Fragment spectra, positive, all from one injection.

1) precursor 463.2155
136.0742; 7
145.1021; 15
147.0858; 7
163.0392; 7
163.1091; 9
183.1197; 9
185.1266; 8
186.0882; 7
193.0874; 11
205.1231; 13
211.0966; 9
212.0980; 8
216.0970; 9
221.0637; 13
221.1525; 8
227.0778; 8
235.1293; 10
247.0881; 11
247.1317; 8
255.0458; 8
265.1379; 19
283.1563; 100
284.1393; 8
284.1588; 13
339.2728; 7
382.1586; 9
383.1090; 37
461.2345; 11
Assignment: Tentative composition C21H35O11+. A better scan would help confirm this. Retention 0.6 min.

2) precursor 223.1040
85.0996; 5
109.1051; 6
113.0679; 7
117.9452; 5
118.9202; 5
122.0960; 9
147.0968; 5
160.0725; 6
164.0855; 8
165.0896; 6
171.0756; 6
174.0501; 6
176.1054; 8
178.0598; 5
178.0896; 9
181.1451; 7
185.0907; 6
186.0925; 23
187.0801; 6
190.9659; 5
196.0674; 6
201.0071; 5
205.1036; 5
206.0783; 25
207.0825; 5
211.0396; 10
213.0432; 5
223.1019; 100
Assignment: Fragments with one fitting formula: 171.0756 C7H11N2O3+, 122.0960 C8H12N+. Retention 0.7 min.

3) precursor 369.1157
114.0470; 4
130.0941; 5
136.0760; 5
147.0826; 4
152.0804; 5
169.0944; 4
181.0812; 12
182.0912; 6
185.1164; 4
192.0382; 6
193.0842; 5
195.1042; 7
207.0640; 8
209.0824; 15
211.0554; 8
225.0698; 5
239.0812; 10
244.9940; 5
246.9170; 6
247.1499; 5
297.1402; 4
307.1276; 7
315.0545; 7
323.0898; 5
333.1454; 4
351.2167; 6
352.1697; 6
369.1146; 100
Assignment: Losses from the precursor: C6H8O6 to 193.0842. Retention 0.7 min.

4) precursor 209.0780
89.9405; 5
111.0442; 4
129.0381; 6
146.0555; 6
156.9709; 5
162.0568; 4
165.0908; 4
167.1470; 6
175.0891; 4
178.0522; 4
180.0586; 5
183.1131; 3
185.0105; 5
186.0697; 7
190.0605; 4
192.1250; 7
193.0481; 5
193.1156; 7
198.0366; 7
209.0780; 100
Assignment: Tentative composition C9H14NaO4+. Another ion of the same compound would help confirm this. Retention 0.7 min.

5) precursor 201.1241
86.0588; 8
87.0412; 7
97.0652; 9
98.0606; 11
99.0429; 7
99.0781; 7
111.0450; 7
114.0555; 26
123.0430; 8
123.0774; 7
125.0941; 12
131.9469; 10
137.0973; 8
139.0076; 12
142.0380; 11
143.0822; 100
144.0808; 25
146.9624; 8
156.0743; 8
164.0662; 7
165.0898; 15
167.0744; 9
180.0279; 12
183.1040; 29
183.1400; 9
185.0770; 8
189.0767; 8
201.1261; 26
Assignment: Tentative composition C9H17N2O3+. A better scan would help confirm this. Retention 0.7 min.

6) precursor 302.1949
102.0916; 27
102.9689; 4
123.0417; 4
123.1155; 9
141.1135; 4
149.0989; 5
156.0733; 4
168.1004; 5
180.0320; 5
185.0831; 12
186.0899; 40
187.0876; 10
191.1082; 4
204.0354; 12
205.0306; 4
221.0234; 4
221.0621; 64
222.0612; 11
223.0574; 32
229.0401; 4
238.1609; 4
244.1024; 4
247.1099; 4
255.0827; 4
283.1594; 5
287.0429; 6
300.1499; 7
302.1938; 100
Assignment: Tentative composition C15H28NO5+. A better scan would help confirm this. Retention 0.7 min.

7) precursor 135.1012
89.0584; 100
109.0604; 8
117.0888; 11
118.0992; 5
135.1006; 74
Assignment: Composition C6H15O3+; not identified further. A better scan would help confirm this. Retention 0.8 min.

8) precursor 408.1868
143.1050; 6
149.0583; 7
159.0822; 8
167.0704; 100 C9H11O3+
193.0824; 12
201.0401; 7
211.0967; 56 C11H15O4+
222.0745; 10 C11H12NO4+
222.1089; 9
225.0810; 11
225.1128; 9
229.1046; 76
230.0642; 7
230.0997; 12
235.0015; 9
243.0497; 7
245.1973; 7
247.0529; 8
258.1791; 7
303.0869; 9
307.1532; 14
308.1097; 8
310.1846; 7 C13H28NO7+ (loss of C4H2O3)
312.1484; 8
341.1325; 7
344.1344; 9 C15H22NO8+ (loss of C2H8O2)
389.1492; 7
406.1675; 13
Assignment: Ion C17H30NO10+, likely [M+NH4]+ of C17H26O10; structure open. (p = 0.73). Retention 0.8 min.

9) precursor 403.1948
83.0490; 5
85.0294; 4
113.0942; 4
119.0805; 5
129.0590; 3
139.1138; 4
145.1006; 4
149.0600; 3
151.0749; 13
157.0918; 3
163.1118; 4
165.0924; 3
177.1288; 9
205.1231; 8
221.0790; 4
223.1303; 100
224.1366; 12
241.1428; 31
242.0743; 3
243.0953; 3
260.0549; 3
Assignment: Composition C19H31O9+; not identified further. A better scan would help confirm this. Much of the strong signal is not assigned to this ion. Retention 1.0 min.

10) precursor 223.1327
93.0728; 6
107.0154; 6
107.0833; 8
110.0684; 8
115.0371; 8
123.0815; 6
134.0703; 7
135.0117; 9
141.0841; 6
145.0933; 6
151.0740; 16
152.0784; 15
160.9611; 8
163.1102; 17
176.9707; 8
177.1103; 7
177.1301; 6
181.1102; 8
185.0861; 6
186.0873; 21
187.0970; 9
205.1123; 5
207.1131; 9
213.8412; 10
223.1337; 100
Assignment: Tentative composition C13H19O3+. A better scan would help confirm this. Retention 1.0 min.

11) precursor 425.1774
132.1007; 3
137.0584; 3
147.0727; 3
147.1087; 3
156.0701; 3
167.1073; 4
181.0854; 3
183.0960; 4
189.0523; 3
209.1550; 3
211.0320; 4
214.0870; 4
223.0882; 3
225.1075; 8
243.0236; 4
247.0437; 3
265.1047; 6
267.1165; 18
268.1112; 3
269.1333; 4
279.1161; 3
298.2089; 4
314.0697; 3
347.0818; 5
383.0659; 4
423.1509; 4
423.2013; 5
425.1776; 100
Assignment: Tentative composition C19H30NaO9+. Another ion of the same compound would help confirm this. Retention 1.0 min.

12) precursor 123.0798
95.0854; 10 C7H11+ (loss of CO)
108.0569; 6 C7H8O+•
121.0656; 5
123.0788; 100 C8H11O+ precursor
Assignment: Ion C8H11O+, likely [M+H]+ of C8H10O; structure open. A better scan would help confirm this. (p = 0.73). Retention 1.2 min.

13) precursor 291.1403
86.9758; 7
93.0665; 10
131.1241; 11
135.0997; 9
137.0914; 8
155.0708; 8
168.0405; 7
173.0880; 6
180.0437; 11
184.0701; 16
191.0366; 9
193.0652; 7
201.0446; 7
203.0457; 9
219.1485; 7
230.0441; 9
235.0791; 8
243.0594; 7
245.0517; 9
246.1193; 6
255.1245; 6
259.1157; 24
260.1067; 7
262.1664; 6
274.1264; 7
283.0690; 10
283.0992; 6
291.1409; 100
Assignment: Losses from the precursor: CH3NO to 246.1193. Retention 1.2 min.

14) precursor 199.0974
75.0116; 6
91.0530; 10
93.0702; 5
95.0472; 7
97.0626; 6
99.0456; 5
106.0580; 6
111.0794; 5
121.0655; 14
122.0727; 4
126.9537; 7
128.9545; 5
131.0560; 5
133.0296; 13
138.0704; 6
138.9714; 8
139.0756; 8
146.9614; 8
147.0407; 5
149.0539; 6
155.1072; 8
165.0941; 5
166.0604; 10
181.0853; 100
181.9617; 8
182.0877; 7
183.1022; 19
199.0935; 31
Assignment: Losses from the precursor: H2O to 181.0853. Fragments with one fitting formula: 139.0756 C8H11O2+, 93.0702 C7H9+. Retention 1.4 min.

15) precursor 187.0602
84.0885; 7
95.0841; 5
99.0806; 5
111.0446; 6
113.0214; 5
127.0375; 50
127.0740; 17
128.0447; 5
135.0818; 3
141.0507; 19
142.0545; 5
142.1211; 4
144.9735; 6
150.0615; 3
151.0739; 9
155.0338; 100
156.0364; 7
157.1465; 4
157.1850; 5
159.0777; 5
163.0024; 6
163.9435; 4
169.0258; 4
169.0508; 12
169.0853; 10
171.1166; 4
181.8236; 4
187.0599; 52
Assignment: Composition C8H11O5+; not identified further. A better scan would help confirm this. Retention 1.6 min.

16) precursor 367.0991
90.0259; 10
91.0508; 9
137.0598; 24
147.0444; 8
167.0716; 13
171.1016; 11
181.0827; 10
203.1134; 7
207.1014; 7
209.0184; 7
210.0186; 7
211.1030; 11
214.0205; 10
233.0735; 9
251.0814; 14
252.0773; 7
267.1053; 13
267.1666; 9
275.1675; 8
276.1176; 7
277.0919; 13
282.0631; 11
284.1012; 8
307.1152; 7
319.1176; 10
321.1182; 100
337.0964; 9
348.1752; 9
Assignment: Fragments with one fitting formula: 171.1016 C9H15O3+, 137.0598 C8H9O2+. Retention 1.7 min.

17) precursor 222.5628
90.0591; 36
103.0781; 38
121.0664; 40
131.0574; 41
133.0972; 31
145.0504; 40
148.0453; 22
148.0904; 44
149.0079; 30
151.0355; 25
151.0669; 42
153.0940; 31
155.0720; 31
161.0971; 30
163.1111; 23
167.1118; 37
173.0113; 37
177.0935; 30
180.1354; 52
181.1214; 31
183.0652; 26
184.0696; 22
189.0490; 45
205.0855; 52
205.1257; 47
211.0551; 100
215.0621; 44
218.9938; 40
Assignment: Unassigned. Retention 1.9 min.

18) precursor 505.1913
85.0278; 25 C4H5O2+
97.0291; 14 C5H5O2+
103.0389; 27 C4H7O3+
109.0272; 13 C6H5O2+
127.0386; 51 C6H7O3+
145.0488; 100 C6H9O4+
163.0596; 66 C6H11O5+
164.0640; 13
181.0846; 60 C10H13O3+
187.0572; 11
191.0690; 11 C11H11O3+
195.0974; 8
199.0623; 10
199.0956; 58 C10H15O4+
209.0806; 20 C11H13O4+
211.0985; 12
219.1013; 10 C13H15O3+
223.0962; 38 C12H15O4+
235.0958; 10 C13H15O4+
247.0931; 27
261.1148; 9
265.1089; 57
266.1097; 9
289.1068; 63
290.1122; 19
307.1141; 86
325.1259; 16
367.1369; 12 C18H23O8+
Assignment: Ion C22H33O13+, likely [M+H]+ of C22H32O13; structure open. (p = 0.78). Retention 2.2 min.

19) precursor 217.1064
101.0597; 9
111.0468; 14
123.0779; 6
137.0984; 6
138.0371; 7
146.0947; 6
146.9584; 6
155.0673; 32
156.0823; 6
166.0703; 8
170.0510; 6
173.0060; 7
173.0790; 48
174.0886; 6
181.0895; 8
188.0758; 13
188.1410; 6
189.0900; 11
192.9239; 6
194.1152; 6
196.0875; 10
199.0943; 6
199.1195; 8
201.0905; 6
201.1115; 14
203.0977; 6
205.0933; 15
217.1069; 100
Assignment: Composition C10H17O5+; not identified further. A better scan would help confirm this. Much of the strong signal is not assigned to this ion. Retention 2.4 min.
